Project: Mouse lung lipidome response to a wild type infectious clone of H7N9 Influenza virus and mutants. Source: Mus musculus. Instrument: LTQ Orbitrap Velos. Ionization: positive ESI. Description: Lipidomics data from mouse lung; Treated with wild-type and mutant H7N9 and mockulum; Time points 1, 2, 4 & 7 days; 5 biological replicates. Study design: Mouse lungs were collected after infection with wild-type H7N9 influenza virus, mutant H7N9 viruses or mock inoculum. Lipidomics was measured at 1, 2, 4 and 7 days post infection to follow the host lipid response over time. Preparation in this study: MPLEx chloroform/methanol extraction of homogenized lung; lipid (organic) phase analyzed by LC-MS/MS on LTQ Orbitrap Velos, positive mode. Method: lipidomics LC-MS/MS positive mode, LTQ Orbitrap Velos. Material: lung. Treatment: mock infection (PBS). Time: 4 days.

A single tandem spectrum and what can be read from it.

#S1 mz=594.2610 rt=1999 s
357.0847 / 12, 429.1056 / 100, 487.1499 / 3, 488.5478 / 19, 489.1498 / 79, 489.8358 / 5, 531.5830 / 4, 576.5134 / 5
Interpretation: Reads as siloxane background ion. This scan alone may not settle the call. (p = 0.93)
